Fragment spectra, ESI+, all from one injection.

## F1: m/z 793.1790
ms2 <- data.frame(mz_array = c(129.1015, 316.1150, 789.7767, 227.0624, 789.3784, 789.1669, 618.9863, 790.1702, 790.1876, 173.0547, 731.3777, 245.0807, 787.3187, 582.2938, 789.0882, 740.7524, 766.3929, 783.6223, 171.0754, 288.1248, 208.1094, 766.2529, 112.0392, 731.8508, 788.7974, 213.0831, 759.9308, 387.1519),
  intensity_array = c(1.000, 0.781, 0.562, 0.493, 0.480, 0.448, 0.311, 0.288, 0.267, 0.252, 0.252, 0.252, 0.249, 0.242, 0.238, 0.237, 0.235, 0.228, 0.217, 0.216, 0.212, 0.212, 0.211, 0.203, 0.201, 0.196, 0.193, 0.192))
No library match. No formula scored well. Fragments with one fitting formula: 112.0392 C5H6NO2+. The spectrum may be mixed. It comes off at 8.7 min. Energy setting: 15.

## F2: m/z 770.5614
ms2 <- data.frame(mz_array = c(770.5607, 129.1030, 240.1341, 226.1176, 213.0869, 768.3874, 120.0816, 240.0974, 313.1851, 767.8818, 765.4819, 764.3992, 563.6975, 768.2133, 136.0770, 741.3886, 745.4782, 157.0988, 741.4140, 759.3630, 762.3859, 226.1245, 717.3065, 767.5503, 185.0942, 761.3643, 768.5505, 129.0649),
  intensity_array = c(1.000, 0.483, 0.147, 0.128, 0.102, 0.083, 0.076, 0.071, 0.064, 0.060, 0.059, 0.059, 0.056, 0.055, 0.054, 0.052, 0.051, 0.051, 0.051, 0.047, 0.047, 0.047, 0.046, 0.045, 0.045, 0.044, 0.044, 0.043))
Likely multiply charged ion. Another ion of the same compound would help confirm this. (p = 0.90) The spectrum may be mixed. It comes off at 9.0 min. Energy setting: 15.

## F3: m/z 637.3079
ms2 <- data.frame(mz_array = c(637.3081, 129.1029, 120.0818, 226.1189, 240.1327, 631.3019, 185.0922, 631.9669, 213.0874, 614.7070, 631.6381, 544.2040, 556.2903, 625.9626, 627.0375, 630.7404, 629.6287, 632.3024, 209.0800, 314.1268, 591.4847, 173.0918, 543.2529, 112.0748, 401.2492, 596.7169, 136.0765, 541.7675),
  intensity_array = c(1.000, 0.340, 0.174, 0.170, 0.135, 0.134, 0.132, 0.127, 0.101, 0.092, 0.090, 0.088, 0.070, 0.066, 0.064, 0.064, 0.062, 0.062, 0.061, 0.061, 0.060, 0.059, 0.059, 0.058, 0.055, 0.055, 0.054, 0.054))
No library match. No formula scored well. Fragments with one fitting formula: 173.0918 C7H13N2O3+, 136.0765 C8H10NO+, 129.1029 C6H13N2O+, 120.0818 C8H10N+. Commonly read as 136.0765 (tyrosine immonium), 120.0818 (phenylalanine immonium), though other structures fit. The spectrum may be mixed. It comes off at 8.8 min. Energy setting: 15.

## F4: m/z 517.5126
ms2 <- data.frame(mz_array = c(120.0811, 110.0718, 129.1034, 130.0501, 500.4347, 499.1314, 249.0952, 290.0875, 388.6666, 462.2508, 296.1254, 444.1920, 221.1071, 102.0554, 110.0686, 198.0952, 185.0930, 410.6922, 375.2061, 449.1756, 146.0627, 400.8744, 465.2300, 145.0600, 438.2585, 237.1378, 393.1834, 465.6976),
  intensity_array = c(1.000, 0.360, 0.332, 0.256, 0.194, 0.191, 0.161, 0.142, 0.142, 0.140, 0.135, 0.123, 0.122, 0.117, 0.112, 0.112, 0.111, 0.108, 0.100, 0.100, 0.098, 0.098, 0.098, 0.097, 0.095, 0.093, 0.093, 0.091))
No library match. No formula scored well. Fragments with one fitting formula: 130.0501 C5H8NO3+, 120.0811 C8H10N+, 102.0554 C4H8NO2+. Commonly read as 120.0811 (phenylalanine immonium), though other structures fit. The spectrum may be mixed. It comes off at 8.4 min. Energy setting: 15.

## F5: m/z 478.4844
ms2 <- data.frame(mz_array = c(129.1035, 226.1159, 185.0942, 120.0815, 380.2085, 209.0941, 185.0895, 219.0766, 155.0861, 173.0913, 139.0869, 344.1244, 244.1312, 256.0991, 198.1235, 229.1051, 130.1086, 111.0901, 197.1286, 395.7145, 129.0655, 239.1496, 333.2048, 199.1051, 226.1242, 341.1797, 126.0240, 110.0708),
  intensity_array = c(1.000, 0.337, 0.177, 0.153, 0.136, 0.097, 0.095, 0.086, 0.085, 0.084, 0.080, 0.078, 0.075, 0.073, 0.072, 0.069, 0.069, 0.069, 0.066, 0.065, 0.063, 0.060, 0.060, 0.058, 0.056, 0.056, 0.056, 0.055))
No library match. No formula scored well. Fragments with one fitting formula: 155.0861 C12H11+, 139.0869 C7H11N2O+, 129.0655 C5H9N2O2+, 120.0815 C8H10N+, 110.0708 C5H8N3+. Commonly read as 120.0815 (phenylalanine immonium), though other structures fit. The spectrum may be mixed. It comes off at 8.8 min. Energy setting: 15.

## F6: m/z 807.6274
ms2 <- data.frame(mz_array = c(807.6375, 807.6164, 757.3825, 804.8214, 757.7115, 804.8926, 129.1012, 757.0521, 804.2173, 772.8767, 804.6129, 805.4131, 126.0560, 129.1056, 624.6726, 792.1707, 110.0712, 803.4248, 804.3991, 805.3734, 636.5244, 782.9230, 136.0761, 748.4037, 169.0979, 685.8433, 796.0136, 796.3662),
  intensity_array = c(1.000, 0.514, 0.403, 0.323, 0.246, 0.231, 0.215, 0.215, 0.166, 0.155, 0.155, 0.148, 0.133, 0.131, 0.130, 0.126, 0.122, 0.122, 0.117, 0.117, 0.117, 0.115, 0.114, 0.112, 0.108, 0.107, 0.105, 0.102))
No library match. No formula scored well. Fragments with one fitting formula: 169.0979 C8H13N2O2+, 136.0761 C8H10NO+, 126.0560 C6H8NO2+, 110.0712 C5H8N3+. Commonly read as 136.0761 (tyrosine immonium), 110.0712 (histidine immonium), though other structures fit. The spectrum may be mixed. It comes off at 9.6 min. Energy setting: 15.

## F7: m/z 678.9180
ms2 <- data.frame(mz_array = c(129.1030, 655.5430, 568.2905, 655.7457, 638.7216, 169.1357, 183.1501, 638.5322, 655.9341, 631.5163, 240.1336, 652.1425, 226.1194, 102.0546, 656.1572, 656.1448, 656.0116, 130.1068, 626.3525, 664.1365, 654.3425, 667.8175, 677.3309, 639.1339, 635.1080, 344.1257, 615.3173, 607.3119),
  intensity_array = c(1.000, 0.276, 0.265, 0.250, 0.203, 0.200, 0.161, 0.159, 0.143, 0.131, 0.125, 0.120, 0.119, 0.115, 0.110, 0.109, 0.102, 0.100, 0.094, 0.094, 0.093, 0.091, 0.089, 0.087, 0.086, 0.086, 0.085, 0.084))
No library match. No formula scored well. Fragments with one fitting formula: 129.1030 C6H13N2O+, 102.0546 C4H8NO2+. The spectrum may be mixed. It comes off at 9.0 min. Energy setting: 15.

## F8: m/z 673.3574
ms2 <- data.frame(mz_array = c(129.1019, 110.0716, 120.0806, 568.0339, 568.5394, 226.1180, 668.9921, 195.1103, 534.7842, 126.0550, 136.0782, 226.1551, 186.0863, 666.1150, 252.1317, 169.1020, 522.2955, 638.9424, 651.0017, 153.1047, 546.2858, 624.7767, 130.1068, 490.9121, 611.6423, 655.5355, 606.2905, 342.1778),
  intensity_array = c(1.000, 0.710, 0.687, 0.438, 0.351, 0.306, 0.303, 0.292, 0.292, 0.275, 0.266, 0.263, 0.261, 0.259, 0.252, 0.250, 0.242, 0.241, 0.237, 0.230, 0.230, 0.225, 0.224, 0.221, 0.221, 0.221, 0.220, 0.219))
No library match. No formula scored well. Fragments with one fitting formula: 169.1020 C13H13+, 120.0806 C8H10N+, 110.0716 C5H8N3+. Commonly read as 120.0806 (phenylalanine immonium), 110.0716 (histidine immonium), though other structures fit. The spectrum may be mixed. It comes off at 9.6 min. Energy setting: 15.

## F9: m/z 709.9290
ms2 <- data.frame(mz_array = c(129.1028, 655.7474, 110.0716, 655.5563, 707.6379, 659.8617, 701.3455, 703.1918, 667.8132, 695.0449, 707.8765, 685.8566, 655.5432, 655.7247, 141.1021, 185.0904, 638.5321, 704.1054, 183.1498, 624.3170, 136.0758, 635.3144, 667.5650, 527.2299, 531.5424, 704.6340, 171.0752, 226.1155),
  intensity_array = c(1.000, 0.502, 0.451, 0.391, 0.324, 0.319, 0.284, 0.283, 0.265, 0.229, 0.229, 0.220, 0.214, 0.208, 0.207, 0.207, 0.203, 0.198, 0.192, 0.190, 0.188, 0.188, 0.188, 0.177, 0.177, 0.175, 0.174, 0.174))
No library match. No formula scored well. Fragments with one fitting formula: 136.0758 C8H10NO+, 129.1028 C6H13N2O+, 110.0716 C5H8N3+. Commonly read as 136.0758 (tyrosine immonium), 110.0716 (histidine immonium), though other structures fit. The spectrum may be mixed. It comes off at 9.4 min. Energy setting: 15.

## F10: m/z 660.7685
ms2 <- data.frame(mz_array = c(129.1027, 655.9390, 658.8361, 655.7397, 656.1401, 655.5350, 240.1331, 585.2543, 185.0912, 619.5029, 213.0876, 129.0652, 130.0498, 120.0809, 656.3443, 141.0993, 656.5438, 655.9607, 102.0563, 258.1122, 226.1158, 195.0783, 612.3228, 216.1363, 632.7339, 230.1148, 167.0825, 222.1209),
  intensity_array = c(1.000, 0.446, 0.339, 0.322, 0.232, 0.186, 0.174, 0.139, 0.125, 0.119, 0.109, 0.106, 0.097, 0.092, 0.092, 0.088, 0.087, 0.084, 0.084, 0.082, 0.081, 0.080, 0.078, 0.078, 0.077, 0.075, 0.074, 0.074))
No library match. No formula scored well. Fragments with one fitting formula: 130.0498 C5H8NO3+, 129.1027 C6H13N2O+, 120.0809 C8H10N+. The spectrum may be mixed. It comes off at 8.9 min. Energy setting: 15.

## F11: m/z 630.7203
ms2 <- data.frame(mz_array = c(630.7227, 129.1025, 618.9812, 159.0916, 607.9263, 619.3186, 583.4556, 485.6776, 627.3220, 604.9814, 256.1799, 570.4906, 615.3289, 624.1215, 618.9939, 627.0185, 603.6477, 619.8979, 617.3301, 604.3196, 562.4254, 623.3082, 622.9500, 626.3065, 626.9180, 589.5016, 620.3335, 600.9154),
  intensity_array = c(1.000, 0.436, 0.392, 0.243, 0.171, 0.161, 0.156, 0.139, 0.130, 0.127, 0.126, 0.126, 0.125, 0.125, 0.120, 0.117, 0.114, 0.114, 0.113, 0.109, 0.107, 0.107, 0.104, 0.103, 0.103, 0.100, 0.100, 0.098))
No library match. No formula scored well. Fragments with one fitting formula: 159.0916 C10H11N2+, 129.1025 C6H13N2O+. Commonly read as 159.0916 (tryptophan immonium), though other structures fit. The spectrum may be mixed. It comes off at 8.6 min. Energy setting: 15.

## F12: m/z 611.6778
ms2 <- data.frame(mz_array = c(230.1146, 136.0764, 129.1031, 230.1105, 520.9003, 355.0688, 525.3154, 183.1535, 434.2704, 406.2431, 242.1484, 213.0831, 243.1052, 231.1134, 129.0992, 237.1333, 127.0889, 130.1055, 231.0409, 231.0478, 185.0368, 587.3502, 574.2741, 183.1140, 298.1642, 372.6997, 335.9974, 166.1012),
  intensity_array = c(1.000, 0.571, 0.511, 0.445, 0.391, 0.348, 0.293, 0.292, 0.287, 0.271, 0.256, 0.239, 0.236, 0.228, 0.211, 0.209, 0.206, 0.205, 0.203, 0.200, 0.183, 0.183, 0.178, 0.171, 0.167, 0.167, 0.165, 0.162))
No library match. No formula scored well. Fragments with one fitting formula: 136.0764 C8H10NO+, 129.1031 C6H13N2O+. Commonly read as 136.0764 (tyrosine immonium), though other structures fit. The spectrum may be mixed. It comes off at 8.6 min. Energy setting: 15.

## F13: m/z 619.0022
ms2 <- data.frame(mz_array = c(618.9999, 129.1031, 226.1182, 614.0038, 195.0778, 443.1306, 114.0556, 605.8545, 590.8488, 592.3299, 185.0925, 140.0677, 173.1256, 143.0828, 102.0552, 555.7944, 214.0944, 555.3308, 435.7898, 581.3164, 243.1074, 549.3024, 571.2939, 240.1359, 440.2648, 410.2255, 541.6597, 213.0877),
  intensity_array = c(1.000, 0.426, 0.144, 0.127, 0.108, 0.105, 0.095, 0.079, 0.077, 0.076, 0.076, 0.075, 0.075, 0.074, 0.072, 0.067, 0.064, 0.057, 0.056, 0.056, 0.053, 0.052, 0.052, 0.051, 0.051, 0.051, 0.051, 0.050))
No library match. No formula scored well. Fragments with one fitting formula: 129.1031 C6H13N2O+, 114.0556 C5H8NO2+, 102.0552 C4H8NO2+. The spectrum may be mixed. It comes off at 9.1 min. Energy setting: 15.

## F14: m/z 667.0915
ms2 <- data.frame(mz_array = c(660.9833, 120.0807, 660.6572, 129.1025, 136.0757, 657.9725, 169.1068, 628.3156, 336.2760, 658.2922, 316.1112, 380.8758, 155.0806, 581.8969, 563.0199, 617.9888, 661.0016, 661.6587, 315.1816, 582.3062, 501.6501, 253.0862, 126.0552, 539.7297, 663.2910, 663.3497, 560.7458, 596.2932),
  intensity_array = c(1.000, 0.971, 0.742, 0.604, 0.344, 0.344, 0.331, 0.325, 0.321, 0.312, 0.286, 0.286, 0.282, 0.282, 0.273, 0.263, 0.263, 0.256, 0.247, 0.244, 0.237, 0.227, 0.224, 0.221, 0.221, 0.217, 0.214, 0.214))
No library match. No formula scored well. Fragments with one fitting formula: 129.1025 C6H13N2O+, 126.0552 C6H8NO2+, 120.0807 C8H10N+. Commonly read as 120.0807 (phenylalanine immonium), though other structures fit. The spectrum may be mixed. It comes off at 8.5 min. Energy setting: 15.

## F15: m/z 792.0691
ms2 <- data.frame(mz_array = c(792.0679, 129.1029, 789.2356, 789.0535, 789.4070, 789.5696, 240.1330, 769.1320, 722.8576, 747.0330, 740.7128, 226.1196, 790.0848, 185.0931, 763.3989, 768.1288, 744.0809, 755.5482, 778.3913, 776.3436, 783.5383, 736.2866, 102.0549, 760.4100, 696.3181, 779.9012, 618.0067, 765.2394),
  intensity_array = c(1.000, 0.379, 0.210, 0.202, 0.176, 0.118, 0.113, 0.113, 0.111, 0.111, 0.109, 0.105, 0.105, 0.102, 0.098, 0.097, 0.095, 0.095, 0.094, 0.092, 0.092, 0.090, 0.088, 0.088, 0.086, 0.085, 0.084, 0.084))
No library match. No formula scored well. Fragments with one fitting formula: 129.1029 C6H13N2O+, 102.0549 C4H8NO2+. The spectrum may be mixed. It comes off at 9.4 min. Energy setting: 15.

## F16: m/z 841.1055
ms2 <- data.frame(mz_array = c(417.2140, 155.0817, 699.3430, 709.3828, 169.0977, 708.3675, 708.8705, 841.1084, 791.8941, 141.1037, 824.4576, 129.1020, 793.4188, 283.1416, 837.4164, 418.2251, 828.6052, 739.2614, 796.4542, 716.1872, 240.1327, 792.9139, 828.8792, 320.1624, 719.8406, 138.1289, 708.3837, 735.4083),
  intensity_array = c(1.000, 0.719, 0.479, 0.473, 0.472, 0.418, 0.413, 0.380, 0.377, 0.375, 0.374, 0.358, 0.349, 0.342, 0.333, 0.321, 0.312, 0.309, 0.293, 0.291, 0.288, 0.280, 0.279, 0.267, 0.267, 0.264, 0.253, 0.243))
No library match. No formula scored well. Fragments with one fitting formula: 169.0977 C8H13N2O2+, 155.0817 C7H11N2O2+. The spectrum may be mixed. It comes off at 9.1 min. Energy setting: 15.

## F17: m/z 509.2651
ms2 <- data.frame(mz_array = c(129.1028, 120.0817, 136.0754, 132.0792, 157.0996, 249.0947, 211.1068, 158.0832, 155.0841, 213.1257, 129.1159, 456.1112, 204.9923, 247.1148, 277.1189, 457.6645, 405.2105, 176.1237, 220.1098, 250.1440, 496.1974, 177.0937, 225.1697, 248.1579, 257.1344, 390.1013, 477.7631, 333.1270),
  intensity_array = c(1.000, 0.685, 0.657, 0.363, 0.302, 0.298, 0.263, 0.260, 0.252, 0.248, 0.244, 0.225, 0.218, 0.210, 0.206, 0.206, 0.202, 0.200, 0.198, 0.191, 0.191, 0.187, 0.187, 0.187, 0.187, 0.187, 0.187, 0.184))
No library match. No formula scored well. Fragments with one fitting formula: 129.1028 C6H13N2O+, 120.0817 C8H10N+. Commonly read as 120.0817 (phenylalanine immonium), though other structures fit. The spectrum may be mixed. It comes off at 8.5 min. Energy setting: 15.

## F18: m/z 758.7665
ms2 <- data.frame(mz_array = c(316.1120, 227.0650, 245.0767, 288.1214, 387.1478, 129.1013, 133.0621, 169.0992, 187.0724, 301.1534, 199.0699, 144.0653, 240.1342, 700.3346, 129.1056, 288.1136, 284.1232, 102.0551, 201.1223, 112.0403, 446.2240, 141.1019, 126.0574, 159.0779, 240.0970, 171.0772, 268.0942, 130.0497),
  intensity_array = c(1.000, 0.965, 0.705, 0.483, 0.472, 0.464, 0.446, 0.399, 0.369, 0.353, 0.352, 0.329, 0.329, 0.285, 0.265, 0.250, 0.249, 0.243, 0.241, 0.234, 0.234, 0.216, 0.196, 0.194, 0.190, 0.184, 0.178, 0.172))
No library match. No formula scored well. Fragments with one fitting formula: 171.0772 C7H11N2O3+, 144.0653 C6H10NO3+, 130.0497 C5H8NO3+, 102.0551 C4H8NO2+. The spectrum may be mixed. It comes off at 8.7 min. Energy setting: 15.

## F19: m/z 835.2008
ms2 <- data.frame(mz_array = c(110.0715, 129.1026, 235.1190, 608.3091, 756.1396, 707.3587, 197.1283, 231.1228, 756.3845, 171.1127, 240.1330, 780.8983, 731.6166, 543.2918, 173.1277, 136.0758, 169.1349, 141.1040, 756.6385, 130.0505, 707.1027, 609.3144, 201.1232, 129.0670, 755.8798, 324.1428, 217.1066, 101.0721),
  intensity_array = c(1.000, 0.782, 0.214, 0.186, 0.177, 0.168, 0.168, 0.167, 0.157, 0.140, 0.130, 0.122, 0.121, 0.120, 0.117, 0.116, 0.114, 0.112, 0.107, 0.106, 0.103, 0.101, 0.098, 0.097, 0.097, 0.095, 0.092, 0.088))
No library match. No formula scored well. Fragments with one fitting formula: 136.0758 C8H10NO+, 130.0505 C5H8NO3+, 129.1026 C6H13N2O+, 110.0715 C5H8N3+. Commonly read as 110.0715 (histidine immonium), though other structures fit. The spectrum may be mixed. It comes off at 9.7 min. Energy setting: 15.

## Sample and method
MS platform: Waters SYNAPT G2-S
